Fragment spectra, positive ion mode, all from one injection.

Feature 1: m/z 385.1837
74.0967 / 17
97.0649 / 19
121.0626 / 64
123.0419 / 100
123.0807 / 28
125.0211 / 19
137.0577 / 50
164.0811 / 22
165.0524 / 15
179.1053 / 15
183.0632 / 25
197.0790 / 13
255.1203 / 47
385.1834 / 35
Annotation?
C17H30NaO8+; most likely C17H30O8 as [M+Na]+. No structure assigned. This scan alone may not settle the call. Retention time: 204 s.
Peak formulas, by exact mass: 97.0649 = C6H9O+; 121.0626 = C6H10NaO+; 123.0419 = C5H8NaO2+; 125.0211 = C4H6NaO3+; 137.0577 = C6H10NaO2+; 165.0524 = C7H10NaO3+; 179.1053 = C9H16NaO2+; 183.0632 = C7H12NaO4+; 197.0790 = C8H14NaO4+; 255.1203 = C11H20NaO5+; 385.1834 = precursor

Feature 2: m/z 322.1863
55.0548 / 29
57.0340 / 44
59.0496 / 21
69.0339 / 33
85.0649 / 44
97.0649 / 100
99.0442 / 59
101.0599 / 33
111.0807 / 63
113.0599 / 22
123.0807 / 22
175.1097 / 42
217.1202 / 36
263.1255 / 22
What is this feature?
C14H28NO7+; most likely C14H24O7 as [M+NH4]+. No structure assigned. Retention time: 217 s.
Peak formulas, by exact mass: 55.0548 = C4H7+; 57.0340 = C3H5O+; 59.0496 = C3H7O+; 69.0339 = C4H5O+; 85.0649 = C5H9O+; 97.0649 = C6H9O+; 99.0442 = C5H7O2+; 101.0599 = C5H9O2+; 111.0807 = C7H11O+; 113.0599 = C6H9O2+

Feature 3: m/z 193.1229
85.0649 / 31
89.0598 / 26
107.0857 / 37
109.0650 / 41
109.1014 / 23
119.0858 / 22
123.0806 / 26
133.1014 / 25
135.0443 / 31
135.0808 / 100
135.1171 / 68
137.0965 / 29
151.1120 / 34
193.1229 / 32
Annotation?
C12H17O2+; most likely C12H16O2 as [M+H]+. No structure assigned. Retention time: 208 s.
Peak formulas, by exact mass: 85.0649 = C5H9O+; 107.0857 = C8H11+ (loss of C4H6O2); 109.0650 = C7H9O+ (loss of C5H8O); 109.1014 = C8H13+ (loss of C4H4O2); 119.0858 = C9H11+ (loss of C3H6O2); 133.1014 = C10H13+ (loss of C2H4O2); 135.0443 = C8H7O2+ (loss of C4H10); 135.0808 = C9H11O+ (loss of C3H6O); 135.1171 = C10H15+ (loss of C2H2O2); 137.0965 = C9H13O+ (loss of C3H4O); 151.1120 = C10H15O+ (loss of C2H2O); 193.1229 = precursor

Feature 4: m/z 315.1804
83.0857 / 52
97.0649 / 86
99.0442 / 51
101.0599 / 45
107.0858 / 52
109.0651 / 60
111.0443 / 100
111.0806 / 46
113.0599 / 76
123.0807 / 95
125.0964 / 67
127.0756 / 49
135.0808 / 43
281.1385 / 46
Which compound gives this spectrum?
Best ion formula, uncertain: C16H27O6+. Retention time: 195 s.
Peak formulas, by exact mass: 83.0857 = C6H11+; 97.0649 = C6H9O+; 99.0442 = C5H7O2+; 101.0599 = C5H9O2+; 107.0858 = C8H11+; 109.0651 = C7H9O+; 111.0443 = C6H7O2+; 111.0806 = C7H11O+; 113.0599 = C6H9O2+; 125.0964 = C8H13O+; 127.0756 = C7H11O2+; 135.0808 = C9H11O+; 281.1385 = C15H21O5+ (loss of CH6O)

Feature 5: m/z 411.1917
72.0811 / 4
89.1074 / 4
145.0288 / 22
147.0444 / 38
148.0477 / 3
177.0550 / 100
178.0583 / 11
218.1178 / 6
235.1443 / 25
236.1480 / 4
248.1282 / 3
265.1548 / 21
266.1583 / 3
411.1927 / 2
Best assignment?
[M+H]+ of C23H26N2O5, probably COc1cc(C=CC(=O)NCCCCNC(=O)C=Cc2ccc(O)cc2)ccc1O. Retention time: 200 s.
Structure candidates for C23H26N2O5 [M+H]+, most likely first: COc1cc(C=CC(=O)NCCCCNC(=O)C=Cc2ccc(O)cc2)ccc1O: 72%; Coumaroyl feruloylputrescine, COc1cc(C=CC(=O)N(CCCCN)C(=O)C=Cc2ccc(O)cc2)ccc1O: 4%; not listed: 24%
Peak formulas, by exact mass: 72.0811 = C4H10N+; 145.0288 = C9H5O2+; 147.0444 = C9H7O2+ coumaroyl acylium; 177.0550 = C10H9O3+ feruloyl acylium; 218.1178 = C13H16NO2+; 235.1443 = C13H19N2O2+; 265.1548 = C14H21N2O3+; 411.1927 = precursor

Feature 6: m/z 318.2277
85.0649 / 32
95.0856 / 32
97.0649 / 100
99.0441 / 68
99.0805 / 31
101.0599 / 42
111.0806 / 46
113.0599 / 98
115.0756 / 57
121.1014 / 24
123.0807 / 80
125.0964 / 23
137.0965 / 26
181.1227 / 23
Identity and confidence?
Best ion formula, uncertain: C16H32NO5+. Retention time: 209 s.
Peak formulas, by exact mass: 85.0649 = C5H9O+; 95.0856 = C7H11+; 97.0649 = C6H9O+; 99.0441 = C5H7O2+; 99.0805 = C6H11O+; 101.0599 = C5H9O2+; 111.0806 = C7H11O+; 113.0599 = C6H9O2+; 115.0756 = C6H11O2+; 125.0964 = C8H13O+; 137.0965 = C9H13O+

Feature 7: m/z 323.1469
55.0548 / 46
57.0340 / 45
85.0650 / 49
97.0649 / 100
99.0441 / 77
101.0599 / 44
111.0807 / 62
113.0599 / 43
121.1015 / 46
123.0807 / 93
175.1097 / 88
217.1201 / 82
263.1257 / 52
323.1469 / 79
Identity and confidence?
C15H24NaO6+; most likely C15H24O6 as [M+Na]+. No structure assigned. Another ion of the same compound would help confirm this. Retention time: 218 s.
Peak formulas, by exact mass: 55.0548 = C4H7+; 57.0340 = C3H5O+; 85.0650 = C5H9O+; 97.0649 = C6H9O+; 99.0441 = C5H7O2+; 101.0599 = C5H9O2+; 111.0807 = C7H11O+; 113.0599 = C6H9O2+; 175.1097 = C10H16NaO+; 217.1201 = C12H18NaO2+; 263.1257 = C13H20NaO4+ (loss of C2H4O2); 323.1469 = precursor

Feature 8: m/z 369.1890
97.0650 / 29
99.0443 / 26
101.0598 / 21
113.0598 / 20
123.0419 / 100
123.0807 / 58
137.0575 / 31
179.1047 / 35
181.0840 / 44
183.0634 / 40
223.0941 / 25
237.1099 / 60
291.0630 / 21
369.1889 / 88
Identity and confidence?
C17H30NaO7+; most likely C17H30O7 as [M+Na]+. No structure assigned. This scan alone may not settle the call. Retention time: 217 s.
Peak formulas, by exact mass: 97.0650 = C6H9O+; 99.0443 = C5H7O2+; 101.0598 = C5H9O2+; 113.0598 = C6H9O2+; 123.0419 = C5H8NaO2+; 137.0575 = C6H10NaO2+; 179.1047 = C9H16NaO2+; 181.0840 = C8H14NaO3+; 183.0634 = C7H12NaO4+; 223.0941 = C10H16NaO4+; 237.1099 = C11H18NaO4+; 369.1889 = precursor

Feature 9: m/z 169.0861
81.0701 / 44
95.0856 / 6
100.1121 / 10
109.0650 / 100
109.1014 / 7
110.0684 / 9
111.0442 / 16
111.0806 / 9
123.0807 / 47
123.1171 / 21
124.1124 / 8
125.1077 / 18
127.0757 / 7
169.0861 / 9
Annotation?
C9H13O3+; most likely C9H12O3 as [M+H]+. No structure assigned. Retention time: 198 s.
Peak formulas, by exact mass: 81.0701 = C6H9+ (loss of C3H4O3); 95.0856 = C7H11+ (loss of C2H2O3); 109.0650 = C7H9O+ (loss of C2H4O2); 111.0442 = C6H7O2+ (loss of C3H6O); 111.0806 = C7H11O+ (loss of C2H2O2); 127.0757 = C7H11O2+ (loss of C2H2O); 169.0861 = precursor

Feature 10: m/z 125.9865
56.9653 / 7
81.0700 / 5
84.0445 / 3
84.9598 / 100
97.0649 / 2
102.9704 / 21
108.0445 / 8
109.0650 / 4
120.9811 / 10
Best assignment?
Probably not a sample metabolite as such: calcium adduct ion, CaC3H4NO2+. Retention time: 206 s.

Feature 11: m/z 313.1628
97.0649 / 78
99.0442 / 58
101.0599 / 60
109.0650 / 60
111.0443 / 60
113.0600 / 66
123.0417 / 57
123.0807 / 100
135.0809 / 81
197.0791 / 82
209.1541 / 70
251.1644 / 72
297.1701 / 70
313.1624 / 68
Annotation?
C14H26NaO6+; most likely C14H26O6 as [M+Na]+. No structure assigned. Another ion of the same compound would help confirm this. Retention time: 218 s.
Peak formulas, by exact mass: 97.0649 = C6H9O+; 99.0442 = C5H7O2+; 101.0599 = C5H9O2+; 109.0650 = C7H9O+; 111.0443 = C6H7O2+; 113.0600 = C6H9O2+; 123.0417 = C5H8NaO2+; 135.0809 = C9H11O+; 197.0791 = C8H14NaO4+; 209.1541 = C13H21O2+; 313.1624 = precursor

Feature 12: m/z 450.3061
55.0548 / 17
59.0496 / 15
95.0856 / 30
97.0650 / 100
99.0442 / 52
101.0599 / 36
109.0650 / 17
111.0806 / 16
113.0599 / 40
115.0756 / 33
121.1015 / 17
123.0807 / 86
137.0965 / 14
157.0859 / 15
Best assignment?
Ranked ion formulas (unconfirmed): C22H44NO8+ (score 0.84, explains 100%). Assuming C22H44NO8+: peaks explained: 157.0859 C8H13O3+, 137.0965 C9H13O+, 115.0756 C6H11O2+, 113.0599 C6H9O2+, 111.0806 C7H11O+, 109.0650 C7H9O+, 101.0599 C5H9O2+, 99.0442 C5H7O2+, 97.0650 C6H9O+, 95.0856 C7H11+, 59.0496 C3H7O+, 55.0548 C4H7+. Retention time: 207 s.

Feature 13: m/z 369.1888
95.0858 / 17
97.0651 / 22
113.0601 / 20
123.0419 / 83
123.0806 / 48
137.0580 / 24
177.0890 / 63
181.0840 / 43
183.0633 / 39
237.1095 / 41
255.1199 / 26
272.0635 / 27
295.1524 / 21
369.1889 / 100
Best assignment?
C17H30NaO7+; most likely C17H30O7 as [M+Na]+. No structure assigned. This scan alone may not settle the call. Retention time: 195 s.
Peak formulas, by exact mass: 95.0858 = C7H11+; 97.0651 = C6H9O+; 113.0601 = C6H9O2+; 123.0419 = C5H8NaO2+; 137.0580 = C6H10NaO2+; 177.0890 = C9H14NaO2+; 181.0840 = C8H14NaO3+; 183.0633 = C7H12NaO4+; 237.1095 = C11H18NaO4+; 255.1199 = C11H20NaO5+; 295.1524 = C14H24NaO5+ (loss of C3H6O2); 369.1889 = precursor

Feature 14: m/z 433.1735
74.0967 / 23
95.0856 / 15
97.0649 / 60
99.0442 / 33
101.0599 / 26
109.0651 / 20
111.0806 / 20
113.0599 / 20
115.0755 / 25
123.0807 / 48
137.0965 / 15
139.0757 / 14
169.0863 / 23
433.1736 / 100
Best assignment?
Tentatively COc1cc(C=CC(=O)NCCCCNC(=O)C=Cc2ccc(O)cc2)ccc1O (C23H26N2O5, [M+Na]+). Another ion of the same compound would help confirm this. Retention time: 201 s.
Peak formulas, by exact mass: 74.0967 = C4H12N+; 95.0856 = C7H11+; 97.0649 = C6H9O+; 99.0442 = C5H7O2+; 101.0599 = C5H9O2+; 109.0651 = C7H9O+; 111.0806 = C7H11O+; 113.0599 = C6H9O2+; 115.0755 = C6H11O2+; 137.0965 = C9H13O+; 139.0757 = C8H11O2+; 169.0863 = C9H13O3+; 433.1736 = precursor

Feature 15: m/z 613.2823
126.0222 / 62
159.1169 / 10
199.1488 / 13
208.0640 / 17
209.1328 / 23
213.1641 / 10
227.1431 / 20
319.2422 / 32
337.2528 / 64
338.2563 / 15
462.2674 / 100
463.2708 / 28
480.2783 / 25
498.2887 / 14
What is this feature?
Ion formula C26H49N2O10S2+; adduct and structure open. Retention time: 204 s.
Peak formulas, by exact mass: 126.0222 = C2H8NO3S+; 159.1169 = C12H15+; 199.1488 = C15H19+; 208.0640 = C7H14NO4S+; 213.1641 = C16H21+; 227.1431 = C16H19O+

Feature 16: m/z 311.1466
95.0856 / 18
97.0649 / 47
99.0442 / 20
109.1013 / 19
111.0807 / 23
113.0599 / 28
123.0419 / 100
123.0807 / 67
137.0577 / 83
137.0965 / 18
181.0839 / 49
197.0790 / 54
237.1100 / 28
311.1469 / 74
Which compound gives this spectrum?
Best ion formula, uncertain: C14H24NaO6+. Retention time: 207 s.
Peak formulas, by exact mass: 95.0856 = C7H11+; 97.0649 = C6H9O+; 99.0442 = C5H7O2+; 109.1013 = C8H13+; 111.0807 = C7H11O+; 113.0599 = C6H9O2+; 123.0419 = C5H8NaO2+; 137.0577 = C6H10NaO2+; 137.0965 = C9H13O+; 181.0839 = C8H14NaO3+; 197.0790 = C8H14NaO4+; 237.1100 = C11H18NaO4+ (loss of C3H6O2); 311.1469 = precursor

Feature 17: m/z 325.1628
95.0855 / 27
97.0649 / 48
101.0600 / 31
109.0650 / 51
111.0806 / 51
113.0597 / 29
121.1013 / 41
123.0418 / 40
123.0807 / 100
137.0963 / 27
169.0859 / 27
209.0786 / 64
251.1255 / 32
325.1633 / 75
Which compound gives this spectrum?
Best ion formula, uncertain: C15H26NaO6+. This scan alone may not settle the call. Retention time: 203 s.
Peak formulas, by exact mass: 95.0855 = C7H11+; 97.0649 = C6H9O+; 101.0600 = C5H9O2+; 109.0650 = C7H9O+; 111.0806 = C7H11O+; 113.0597 = C6H9O2+; 123.0418 = C5H8NaO2+; 137.0963 = C9H13O+; 169.0859 = C9H13O3+; 209.0786 = C9H14NaO4+; 251.1255 = C12H20NaO4+ (loss of C3H6O2); 325.1633 = precursor

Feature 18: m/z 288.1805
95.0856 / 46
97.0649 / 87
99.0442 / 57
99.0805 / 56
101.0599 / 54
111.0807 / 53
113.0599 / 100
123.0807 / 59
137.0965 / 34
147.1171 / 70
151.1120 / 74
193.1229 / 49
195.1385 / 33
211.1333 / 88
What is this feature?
Ion formula C14H26NO5+; adduct and structure open. This scan alone may not settle the call. Retention time: 214 s.
Peak formulas, by exact mass: 95.0856 = C7H11+; 97.0649 = C6H9O+; 99.0442 = C5H7O2+; 99.0805 = C6H11O+; 101.0599 = C5H9O2+; 111.0807 = C7H11O+; 113.0599 = C6H9O2+; 137.0965 = C9H13O+; 147.1171 = C11H15+; 151.1120 = C10H15O+; 193.1229 = C12H17O2+ (loss of C2H9NO3); 195.1385 = C12H19O2+ (loss of C2H7NO3); 211.1333 = C12H19O3+ (loss of C2H7NO2)

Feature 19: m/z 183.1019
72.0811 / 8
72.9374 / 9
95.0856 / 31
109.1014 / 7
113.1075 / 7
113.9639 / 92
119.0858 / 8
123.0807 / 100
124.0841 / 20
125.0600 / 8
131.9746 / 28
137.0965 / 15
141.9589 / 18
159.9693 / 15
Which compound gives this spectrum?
C10H15O3+; most likely C10H14O3 as [M+H]+. No structure assigned. Much of the strong signal is not assigned to this ion. Retention time: 205 s.

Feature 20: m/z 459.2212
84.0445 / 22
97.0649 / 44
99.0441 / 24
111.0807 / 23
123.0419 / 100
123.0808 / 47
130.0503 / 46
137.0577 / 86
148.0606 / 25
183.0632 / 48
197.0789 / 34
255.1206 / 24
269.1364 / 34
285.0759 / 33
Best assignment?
C20H36NaO10+; most likely C20H36O10 as [M+Na]+. No structure assigned. Another ion of the same compound would help confirm this. Retention time: 215 s.
Peak formulas, by exact mass: 97.0649 = C6H9O+; 99.0441 = C5H7O2+; 111.0807 = C7H11O+; 123.0419 = C5H8NaO2+; 137.0577 = C6H10NaO2+; 183.0632 = C7H12NaO4+; 197.0789 = C8H14NaO4+; 255.1206 = C11H20NaO5+; 269.1364 = C12H22NaO5+

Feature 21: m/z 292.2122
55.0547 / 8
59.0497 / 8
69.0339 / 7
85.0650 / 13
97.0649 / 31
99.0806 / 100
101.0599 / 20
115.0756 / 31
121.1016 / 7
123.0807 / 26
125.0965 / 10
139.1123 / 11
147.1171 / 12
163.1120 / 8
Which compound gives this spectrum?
C14H30NO5+; most likely C14H26O5 as [M+NH4]+. No structure assigned. Retention time: 200 s.
Peak formulas, by exact mass: 55.0547 = C4H7+; 59.0497 = C3H7O+; 69.0339 = C4H5O+; 85.0650 = C5H9O+; 97.0649 = C6H9O+; 99.0806 = C6H11O+; 101.0599 = C5H9O2+; 115.0756 = C6H11O2+; 125.0965 = C8H13O+; 139.1123 = C9H15O+; 147.1171 = C11H15+; 163.1120 = C11H15O+

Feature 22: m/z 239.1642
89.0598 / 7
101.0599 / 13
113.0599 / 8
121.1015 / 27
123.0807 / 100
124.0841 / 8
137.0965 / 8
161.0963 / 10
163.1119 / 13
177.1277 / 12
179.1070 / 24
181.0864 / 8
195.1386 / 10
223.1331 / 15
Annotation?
C14H23O3+; most likely C14H22O3 as [M+H]+. No structure assigned. Retention time: 212 s.
Peak formulas, by exact mass: 101.0599 = C5H9O2+; 113.0599 = C6H9O2+; 137.0965 = C9H13O+; 161.0963 = C11H13O+ (loss of C3H10O2); 163.1119 = C11H15O+ (loss of C3H8O2); 177.1277 = C12H17O+ (loss of C2H6O2); 179.1070 = C11H15O2+ (loss of C3H8O); 181.0864 = C10H13O3+ (loss of C4H10); 195.1386 = C12H19O2+ (loss of C2H4O); 223.1331 = C13H19O3+ (loss of CH4)

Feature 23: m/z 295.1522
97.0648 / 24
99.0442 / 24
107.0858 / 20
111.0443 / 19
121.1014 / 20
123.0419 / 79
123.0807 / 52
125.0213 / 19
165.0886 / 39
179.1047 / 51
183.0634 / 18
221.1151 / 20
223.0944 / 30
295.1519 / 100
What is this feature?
Best ion formula, uncertain: C14H24NaO5+. This scan alone may not settle the call. Retention time: 207 s.
Peak formulas, by exact mass: 97.0648 = C6H9O+; 99.0442 = C5H7O2+; 107.0858 = C8H11+; 111.0443 = C6H7O2+; 123.0419 = C5H8NaO2+; 125.0213 = C4H6NaO3+; 165.0886 = C8H14NaO2+; 179.1047 = C9H16NaO2+; 183.0634 = C7H12NaO4+; 221.1151 = C11H18NaO3+ (loss of C3H6O2); 223.0944 = C10H16NaO4+ (loss of C4H8O); 295.1519 = precursor

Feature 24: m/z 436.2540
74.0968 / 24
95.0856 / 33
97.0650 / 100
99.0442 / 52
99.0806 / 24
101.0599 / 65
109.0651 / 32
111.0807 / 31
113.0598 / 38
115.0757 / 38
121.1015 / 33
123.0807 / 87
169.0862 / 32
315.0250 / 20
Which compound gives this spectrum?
Best ion formula, uncertain: C20H38NO9+. Retention time: 197 s.
Peak formulas, by exact mass: 95.0856 = C7H11+; 97.0650 = C6H9O+; 99.0442 = C5H7O2+; 99.0806 = C6H11O+; 101.0599 = C5H9O2+; 109.0651 = C7H9O+; 111.0807 = C7H11O+; 113.0598 = C6H9O2+; 115.0757 = C6H11O2+; 169.0862 = C9H13O3+

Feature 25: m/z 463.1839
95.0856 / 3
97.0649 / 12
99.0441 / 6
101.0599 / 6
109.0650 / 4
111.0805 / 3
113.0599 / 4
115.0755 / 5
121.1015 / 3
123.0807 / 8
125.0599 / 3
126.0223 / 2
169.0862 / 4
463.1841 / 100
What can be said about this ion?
[M+Na]+ of C24H28N2O6, probably Diferuloyl putrescine, COc1cc(C=CC(=O)NCCCCNC(=O)C=Cc2ccc(O)c(OC)c2)ccc1O. Another ion of the same compound would help confirm this. Retention time: 203 s.
Peak formulas, by exact mass: 95.0856 = C7H11+; 97.0649 = C6H9O+; 99.0441 = C5H7O2+; 101.0599 = C5H9O2+; 109.0650 = C7H9O+; 111.0805 = C7H11O+; 113.0599 = C6H9O2+; 115.0755 = C6H11O2+; 125.0599 = C7H9O2+; 169.0862 = C9H13O3+; 463.1841 = precursor

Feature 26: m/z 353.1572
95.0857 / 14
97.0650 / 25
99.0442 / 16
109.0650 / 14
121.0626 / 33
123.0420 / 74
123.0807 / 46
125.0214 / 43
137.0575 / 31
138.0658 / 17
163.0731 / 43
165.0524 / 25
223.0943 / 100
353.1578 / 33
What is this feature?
C16H26NaO7+; most likely C16H26O7 as [M+Na]+. No structure assigned. Retention time: 208 s.
Peak formulas, by exact mass: 95.0857 = C7H11+; 97.0650 = C6H9O+; 99.0442 = C5H7O2+; 109.0650 = C7H9O+; 121.0626 = C6H10NaO+; 123.0420 = C5H8NaO2+; 125.0214 = C4H6NaO3+; 137.0575 = C6H10NaO2+; 163.0731 = C8H12NaO2+; 165.0524 = C7H10NaO3+; 223.0943 = C10H16NaO4+; 353.1578 = precursor

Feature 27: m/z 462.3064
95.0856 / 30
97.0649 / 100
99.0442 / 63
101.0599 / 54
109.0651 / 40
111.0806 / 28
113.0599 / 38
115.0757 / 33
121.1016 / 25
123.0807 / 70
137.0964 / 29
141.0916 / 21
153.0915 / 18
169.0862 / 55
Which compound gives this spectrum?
Best ion formula, uncertain: C23H44NO8+. Retention time: 208 s.
Peak formulas, by exact mass: 95.0856 = C7H11+; 97.0649 = C6H9O+; 99.0442 = C5H7O2+; 101.0599 = C5H9O2+; 109.0651 = C7H9O+; 111.0806 = C7H11O+; 113.0599 = C6H9O2+; 115.0757 = C6H11O2+; 137.0964 = C9H13O+; 141.0916 = C8H13O2+; 153.0915 = C9H13O2+; 169.0862 = C9H13O3+

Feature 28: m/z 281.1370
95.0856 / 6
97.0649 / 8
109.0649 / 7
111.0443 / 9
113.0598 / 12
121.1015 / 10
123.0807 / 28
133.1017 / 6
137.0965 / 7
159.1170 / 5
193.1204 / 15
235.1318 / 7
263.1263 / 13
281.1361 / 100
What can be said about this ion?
Best ion formula, uncertain: C13H22NaO5+. This scan alone may not settle the call. Retention time: 196 s.
Peak formulas, by exact mass: 95.0856 = C7H11+; 97.0649 = C6H9O+; 109.0649 = C7H9O+; 111.0443 = C6H7O2+; 113.0598 = C6H9O2+; 133.1017 = C10H13+; 137.0965 = C9H13O+; 159.1170 = C12H15+; 193.1204 = C10H18NaO2+ (loss of C3H4O3); 235.1318 = C12H20NaO3+ (loss of CH2O2); 263.1263 = C13H20NaO4+ (loss of H2O); 281.1361 = precursor

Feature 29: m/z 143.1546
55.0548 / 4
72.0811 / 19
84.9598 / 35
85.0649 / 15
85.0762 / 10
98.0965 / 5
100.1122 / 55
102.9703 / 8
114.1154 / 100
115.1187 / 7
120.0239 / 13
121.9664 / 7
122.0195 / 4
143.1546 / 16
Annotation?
C8H19N2+; most likely C8H18N2 as [M+H]+. No structure assigned. Retention time: 194 s.
Peak formulas, by exact mass: 55.0548 = C4H7+ (loss of C4H12N2); 72.0811 = C4H10N+ (loss of C4H9N); 85.0762 = C4H9N2+ (loss of C4H10); 98.0965 = C6H12N+ (loss of C2H7N); 100.1122 = C6H14N+ (loss of C2H5N); 143.1546 = precursor

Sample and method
Organism or sample type: Mus musculus
Instrument: Q Exactive
Preparation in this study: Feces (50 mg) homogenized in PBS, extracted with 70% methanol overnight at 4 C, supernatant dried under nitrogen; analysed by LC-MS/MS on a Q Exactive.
Run details: material: feces; treatment: mono-colonized with Parabacteroides goldsteinii
Study: Mono-Colonized GF Reporter Mice
Keywords: Germ-free, Mouse
Repository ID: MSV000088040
